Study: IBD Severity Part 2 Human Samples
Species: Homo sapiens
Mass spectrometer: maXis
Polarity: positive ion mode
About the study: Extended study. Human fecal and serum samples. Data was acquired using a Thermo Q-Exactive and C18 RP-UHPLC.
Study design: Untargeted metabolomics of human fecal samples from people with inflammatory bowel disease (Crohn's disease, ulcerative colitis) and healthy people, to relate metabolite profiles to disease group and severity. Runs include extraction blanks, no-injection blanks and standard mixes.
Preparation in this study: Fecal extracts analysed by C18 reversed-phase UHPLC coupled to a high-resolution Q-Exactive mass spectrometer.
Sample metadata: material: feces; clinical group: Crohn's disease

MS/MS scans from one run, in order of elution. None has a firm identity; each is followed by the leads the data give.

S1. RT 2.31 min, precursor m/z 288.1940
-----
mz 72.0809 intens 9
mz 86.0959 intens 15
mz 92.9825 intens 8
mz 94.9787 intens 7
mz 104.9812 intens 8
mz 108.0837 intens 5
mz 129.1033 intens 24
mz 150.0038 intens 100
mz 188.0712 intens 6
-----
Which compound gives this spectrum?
Tentative composition C13H26N3O4+. The call may need more than this one scan. Much of the strong signal is not assigned to this ion.

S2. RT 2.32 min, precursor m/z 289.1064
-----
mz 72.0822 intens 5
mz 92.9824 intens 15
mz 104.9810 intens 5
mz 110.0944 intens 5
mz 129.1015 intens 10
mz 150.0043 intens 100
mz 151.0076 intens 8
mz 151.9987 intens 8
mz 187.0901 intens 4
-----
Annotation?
Formula candidates: C12H21N2O2S2+ (58% of fragment height). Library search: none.

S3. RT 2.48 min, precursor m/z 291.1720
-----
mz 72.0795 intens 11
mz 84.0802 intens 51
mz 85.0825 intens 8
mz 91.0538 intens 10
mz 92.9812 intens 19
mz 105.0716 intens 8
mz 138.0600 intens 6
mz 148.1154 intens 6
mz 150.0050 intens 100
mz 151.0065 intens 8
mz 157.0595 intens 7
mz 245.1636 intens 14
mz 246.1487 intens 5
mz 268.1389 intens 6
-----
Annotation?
Tentative composition C16H23N2O3+.
Peaks:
- 246.1487: C15H20NO2+
- 245.1636: C15H21N2O+
- 157.0595: C6H9N2O3+
- 91.0538: C7H7+
- 84.0802: C5H10N+

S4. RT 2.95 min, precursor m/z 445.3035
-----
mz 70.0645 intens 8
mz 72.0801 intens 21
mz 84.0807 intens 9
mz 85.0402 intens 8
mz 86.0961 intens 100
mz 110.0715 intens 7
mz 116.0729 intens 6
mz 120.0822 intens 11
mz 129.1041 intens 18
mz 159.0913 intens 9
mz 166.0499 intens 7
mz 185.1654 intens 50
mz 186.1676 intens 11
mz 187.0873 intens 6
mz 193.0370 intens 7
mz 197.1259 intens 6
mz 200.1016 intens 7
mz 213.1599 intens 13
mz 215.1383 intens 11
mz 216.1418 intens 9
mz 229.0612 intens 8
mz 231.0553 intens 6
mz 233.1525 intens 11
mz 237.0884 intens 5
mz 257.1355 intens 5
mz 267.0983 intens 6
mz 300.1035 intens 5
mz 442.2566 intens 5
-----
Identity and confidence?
Tentative composition C21H41N4O6+. A better scan would help confirm this.
Peaks:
- 233.1525: C15H21O2+
- 229.0612: C12H9N2O3+
- 215.1383: C10H19N2O3+
- 213.1599: C11H21N2O2+
- 200.1016: C8H14N3O3+
- 185.1654: C10H21N2O+
- 166.0499: C8H8NO3+
- 159.0913: C10H11N2+
- 110.0715: C5H8N3+
- 86.0961: C5H12N+
- 85.0402: C3H5N2O+
- 84.0807: C5H10N+
- 72.0801: C4H10N+
- 70.0645: C4H8N+

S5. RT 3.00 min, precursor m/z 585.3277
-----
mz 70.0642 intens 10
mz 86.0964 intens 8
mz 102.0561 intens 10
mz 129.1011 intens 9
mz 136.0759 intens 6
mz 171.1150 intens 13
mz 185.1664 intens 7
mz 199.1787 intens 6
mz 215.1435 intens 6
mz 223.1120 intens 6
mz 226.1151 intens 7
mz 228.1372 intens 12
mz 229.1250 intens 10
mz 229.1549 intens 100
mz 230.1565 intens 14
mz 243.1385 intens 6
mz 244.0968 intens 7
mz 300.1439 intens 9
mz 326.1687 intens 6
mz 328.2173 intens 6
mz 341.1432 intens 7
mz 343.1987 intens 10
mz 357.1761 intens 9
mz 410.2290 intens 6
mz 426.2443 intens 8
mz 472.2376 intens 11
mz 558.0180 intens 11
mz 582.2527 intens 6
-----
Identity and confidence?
Tentative composition C26H45N6O9+.
Peaks:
- 472.2376: C20H34N5O8+
- 426.2443: C17H36N3O9+
- 357.1761: C15H25N4O6+
- 341.1432: C14H21N4O6+
- 328.2173: C11H30N5O6+
- 244.0968: C14H14NO3+
- 243.1385: C16H19O2+
- 229.1549: C11H21N2O3+
- 228.1372: C15H18NO+
- 226.1151: C5H16N5O5+
- 223.1120: C16H15O+
- 215.1435: C15H19O+
- 136.0759: C8H10NO+
- 129.1011: C6H13N2O+
- 86.0964: C5H12N+
- 70.0642: C4H8N+

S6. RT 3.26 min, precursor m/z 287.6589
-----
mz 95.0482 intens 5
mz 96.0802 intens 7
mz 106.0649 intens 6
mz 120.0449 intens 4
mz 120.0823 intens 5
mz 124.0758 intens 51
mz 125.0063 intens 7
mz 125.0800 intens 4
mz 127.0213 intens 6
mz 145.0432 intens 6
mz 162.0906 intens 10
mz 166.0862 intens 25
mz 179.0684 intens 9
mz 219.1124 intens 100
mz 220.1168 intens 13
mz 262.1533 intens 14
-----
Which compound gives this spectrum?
No formula scored well. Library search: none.

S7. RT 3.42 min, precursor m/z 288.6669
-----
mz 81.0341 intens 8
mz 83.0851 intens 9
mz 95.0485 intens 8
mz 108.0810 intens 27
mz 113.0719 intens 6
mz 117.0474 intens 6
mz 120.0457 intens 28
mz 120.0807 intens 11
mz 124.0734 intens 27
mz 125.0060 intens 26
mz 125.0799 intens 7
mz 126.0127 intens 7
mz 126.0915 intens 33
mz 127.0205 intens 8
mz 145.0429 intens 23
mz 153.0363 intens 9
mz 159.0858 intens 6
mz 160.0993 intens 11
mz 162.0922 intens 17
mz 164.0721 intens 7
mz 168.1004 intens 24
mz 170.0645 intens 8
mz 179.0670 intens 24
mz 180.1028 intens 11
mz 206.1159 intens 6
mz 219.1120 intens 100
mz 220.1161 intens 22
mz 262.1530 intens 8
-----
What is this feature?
Small ions: 83.0851 C6H11+, 81.0341 C5H5O+. No formula scored well. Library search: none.

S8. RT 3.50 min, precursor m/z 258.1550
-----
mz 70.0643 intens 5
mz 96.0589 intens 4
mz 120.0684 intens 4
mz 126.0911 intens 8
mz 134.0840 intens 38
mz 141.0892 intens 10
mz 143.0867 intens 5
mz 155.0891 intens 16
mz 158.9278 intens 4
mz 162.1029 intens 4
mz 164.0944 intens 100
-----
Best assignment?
Small ions: 70.0643 C4H8N+. No formula scored well. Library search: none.

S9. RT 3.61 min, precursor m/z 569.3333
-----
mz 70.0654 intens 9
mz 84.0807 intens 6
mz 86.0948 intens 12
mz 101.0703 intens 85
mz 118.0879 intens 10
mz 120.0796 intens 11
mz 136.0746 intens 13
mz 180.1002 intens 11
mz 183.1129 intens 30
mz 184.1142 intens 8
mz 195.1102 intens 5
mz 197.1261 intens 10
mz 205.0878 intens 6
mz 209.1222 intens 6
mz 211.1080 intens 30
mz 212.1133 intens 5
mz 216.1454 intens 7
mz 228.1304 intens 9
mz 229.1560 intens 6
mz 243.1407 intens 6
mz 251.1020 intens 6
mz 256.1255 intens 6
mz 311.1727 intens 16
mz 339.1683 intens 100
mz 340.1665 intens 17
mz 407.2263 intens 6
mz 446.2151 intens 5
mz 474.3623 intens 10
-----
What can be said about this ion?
Ion C26H45N6O8+, likely [M+H]+ of C26H44N6O8; structure open.
Peaks:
- 407.2263: C20H31N4O5+
- 339.1683: C17H25NO6+•
- 256.1255: C6H18N5O6+
- 251.1020: C12H15N2O4+
- 228.1304: C5H18N5O5+
- 216.1454: C8H18N5O2+
- 211.1080: C10H15N2O3+
- 183.1129: C9H15N2O2+
- 180.1002: C8H12N4O+•
- 136.0746: C8H10NO+
- 120.0796: C8H10N+
- 101.0703: C4H9N2O+
- 84.0807: C5H10N+
- 70.0654: C4H8N+
Structure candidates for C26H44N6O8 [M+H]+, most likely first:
- CCC(C)C(NC(=O)C(CCC(N)=O)NC(=O)C(NC(=O)C1CCC(=O)N1)C(C)C)C(=O)NC(C(=O)O)C(C)C (in silico) 0.06
- CC(C)CC(NC(=O)C(CCC(N)=O)NC(=O)C(NC(=O)C1CCC(=O)N1)C(C)C)C(=O)NC(C(=O)O)C(C)C (in silico) 0.05
- none of these 0.89

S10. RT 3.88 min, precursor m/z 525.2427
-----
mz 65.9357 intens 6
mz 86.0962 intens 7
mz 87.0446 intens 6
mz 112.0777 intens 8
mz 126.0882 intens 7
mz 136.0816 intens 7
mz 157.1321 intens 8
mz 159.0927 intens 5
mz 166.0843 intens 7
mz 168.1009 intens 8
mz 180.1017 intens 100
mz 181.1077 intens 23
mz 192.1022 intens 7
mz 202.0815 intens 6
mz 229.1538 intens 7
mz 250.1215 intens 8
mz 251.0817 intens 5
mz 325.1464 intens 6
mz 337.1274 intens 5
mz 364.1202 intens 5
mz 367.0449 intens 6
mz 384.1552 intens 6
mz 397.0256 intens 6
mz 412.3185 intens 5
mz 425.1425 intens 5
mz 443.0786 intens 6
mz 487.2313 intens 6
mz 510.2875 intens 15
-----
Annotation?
Small ions: 87.0446 C4H7O2+, 86.0962 C5H12N+. No formula scored well. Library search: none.

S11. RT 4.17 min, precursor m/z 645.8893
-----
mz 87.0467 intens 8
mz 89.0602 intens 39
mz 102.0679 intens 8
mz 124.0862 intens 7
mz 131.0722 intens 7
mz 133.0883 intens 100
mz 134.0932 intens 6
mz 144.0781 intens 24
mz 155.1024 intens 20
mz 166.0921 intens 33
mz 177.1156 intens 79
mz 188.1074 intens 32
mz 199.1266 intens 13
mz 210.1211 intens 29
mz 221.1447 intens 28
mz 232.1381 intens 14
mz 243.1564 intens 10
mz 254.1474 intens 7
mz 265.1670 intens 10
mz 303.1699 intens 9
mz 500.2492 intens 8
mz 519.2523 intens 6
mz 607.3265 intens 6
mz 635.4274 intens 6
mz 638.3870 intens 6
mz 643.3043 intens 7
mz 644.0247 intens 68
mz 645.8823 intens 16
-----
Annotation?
Small ions: 124.0862 C6H10N3+, 89.0602 C4H9O2+. No formula scored well. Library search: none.

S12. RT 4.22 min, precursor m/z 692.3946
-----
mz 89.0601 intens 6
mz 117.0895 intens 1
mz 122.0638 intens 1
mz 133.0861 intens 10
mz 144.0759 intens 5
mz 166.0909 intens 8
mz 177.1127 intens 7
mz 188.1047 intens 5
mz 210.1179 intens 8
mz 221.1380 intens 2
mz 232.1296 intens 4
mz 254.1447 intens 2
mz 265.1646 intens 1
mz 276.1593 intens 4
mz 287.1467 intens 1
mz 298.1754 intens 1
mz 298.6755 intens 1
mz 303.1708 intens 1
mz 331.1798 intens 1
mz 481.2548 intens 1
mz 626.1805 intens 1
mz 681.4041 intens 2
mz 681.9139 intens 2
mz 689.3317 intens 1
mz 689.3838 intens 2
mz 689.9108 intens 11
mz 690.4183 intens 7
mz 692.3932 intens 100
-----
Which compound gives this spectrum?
Small ions: 144.0759 C5H10N3O2+, 133.0861 C6H13O3+, 89.0601 C4H9O2+. No formula scored well. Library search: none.

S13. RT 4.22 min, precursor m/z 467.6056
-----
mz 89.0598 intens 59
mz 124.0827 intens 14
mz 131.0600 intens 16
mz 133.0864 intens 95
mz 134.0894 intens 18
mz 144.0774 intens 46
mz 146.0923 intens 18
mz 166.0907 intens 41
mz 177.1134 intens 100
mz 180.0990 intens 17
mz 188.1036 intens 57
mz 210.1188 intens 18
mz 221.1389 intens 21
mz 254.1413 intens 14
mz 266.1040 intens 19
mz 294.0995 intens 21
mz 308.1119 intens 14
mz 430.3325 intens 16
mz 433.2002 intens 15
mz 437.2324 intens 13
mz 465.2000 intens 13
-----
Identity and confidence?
Small ions: 133.0864 C6H13O3+, 131.0600 C8H7N2+, 89.0598 C4H9O2+. No formula scored well. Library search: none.

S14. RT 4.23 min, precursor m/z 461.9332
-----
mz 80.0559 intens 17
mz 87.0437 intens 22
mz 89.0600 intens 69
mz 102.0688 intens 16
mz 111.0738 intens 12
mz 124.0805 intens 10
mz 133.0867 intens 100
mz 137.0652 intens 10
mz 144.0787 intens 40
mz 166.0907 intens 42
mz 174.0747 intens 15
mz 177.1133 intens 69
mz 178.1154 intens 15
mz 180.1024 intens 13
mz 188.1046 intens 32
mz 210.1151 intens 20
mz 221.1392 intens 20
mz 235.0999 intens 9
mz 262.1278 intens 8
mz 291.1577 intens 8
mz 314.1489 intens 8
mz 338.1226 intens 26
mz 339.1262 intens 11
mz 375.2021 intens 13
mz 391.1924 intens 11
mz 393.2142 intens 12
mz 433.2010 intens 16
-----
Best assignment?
Small ions: 89.0600 C4H9O2+, 87.0437 C4H7O2+. No formula scored well. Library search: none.

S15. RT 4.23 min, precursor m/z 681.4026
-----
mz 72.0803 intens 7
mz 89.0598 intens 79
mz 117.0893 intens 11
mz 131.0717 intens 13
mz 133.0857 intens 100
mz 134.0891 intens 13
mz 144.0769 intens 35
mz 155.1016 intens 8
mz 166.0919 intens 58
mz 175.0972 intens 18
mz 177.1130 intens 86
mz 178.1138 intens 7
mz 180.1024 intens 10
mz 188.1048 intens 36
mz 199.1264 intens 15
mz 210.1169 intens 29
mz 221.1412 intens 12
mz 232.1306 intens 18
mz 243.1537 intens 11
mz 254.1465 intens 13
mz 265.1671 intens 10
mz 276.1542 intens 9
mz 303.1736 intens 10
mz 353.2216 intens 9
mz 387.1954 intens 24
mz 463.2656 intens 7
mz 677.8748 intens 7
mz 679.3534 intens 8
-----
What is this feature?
Small ions: 133.0857 C6H13O3+, 89.0598 C4H9O2+, 72.0803 C4H10N+. No formula scored well. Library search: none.

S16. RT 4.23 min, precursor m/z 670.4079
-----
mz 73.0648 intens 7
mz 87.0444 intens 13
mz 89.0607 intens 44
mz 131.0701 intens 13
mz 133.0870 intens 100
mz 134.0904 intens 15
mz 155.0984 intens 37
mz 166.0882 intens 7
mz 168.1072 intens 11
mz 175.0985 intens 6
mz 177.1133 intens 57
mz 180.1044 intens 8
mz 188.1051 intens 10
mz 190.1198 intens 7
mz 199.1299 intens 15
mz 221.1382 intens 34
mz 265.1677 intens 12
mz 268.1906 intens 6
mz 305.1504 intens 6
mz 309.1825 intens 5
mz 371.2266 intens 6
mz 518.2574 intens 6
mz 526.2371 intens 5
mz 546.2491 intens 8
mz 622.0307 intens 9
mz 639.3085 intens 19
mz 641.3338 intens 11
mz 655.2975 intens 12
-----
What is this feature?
Small ions: 131.0701 C6H11O3+, 87.0444 C4H7O2+, 73.0648 C4H9O+. No formula scored well. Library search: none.

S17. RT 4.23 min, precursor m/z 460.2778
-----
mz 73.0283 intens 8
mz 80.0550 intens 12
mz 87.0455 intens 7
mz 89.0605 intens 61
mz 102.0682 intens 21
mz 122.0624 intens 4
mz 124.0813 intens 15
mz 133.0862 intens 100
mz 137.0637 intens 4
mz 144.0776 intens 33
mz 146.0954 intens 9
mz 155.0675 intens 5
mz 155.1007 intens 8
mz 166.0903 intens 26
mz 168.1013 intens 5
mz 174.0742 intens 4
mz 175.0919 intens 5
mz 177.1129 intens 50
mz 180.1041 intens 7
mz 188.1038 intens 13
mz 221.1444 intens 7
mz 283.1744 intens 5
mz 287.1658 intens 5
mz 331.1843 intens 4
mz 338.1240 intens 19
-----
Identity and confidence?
Small ions: 146.0954 C10H12N+, 133.0862 C6H13O3+, 73.0283 C3H5O2+. No formula scored well. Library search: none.

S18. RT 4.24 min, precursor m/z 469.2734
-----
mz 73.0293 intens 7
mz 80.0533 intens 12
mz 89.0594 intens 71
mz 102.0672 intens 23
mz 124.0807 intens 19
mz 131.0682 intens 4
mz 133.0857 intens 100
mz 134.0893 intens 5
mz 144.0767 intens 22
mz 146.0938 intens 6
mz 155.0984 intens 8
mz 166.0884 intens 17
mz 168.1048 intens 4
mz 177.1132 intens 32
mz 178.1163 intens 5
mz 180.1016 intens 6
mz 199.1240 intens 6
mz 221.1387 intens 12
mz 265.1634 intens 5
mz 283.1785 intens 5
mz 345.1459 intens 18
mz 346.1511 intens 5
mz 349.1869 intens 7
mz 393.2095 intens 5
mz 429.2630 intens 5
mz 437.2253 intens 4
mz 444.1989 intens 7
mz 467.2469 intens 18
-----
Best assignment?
Small ions: 133.0857 C6H13O3+, 89.0594 C4H9O2+. No formula scored well. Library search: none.

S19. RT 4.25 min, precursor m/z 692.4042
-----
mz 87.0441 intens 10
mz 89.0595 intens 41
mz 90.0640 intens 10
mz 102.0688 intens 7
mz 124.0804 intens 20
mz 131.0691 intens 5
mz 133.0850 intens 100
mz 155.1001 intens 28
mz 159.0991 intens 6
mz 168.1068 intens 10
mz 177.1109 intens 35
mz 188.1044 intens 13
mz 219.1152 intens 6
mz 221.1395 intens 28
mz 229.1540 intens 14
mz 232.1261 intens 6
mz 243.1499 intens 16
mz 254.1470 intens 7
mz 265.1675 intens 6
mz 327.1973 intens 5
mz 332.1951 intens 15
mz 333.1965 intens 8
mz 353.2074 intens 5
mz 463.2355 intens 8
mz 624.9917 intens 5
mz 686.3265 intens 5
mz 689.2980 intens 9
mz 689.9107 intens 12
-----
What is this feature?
Small ions: 89.0595 C4H9O2+, 87.0441 C4H7O2+. No formula scored well. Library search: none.
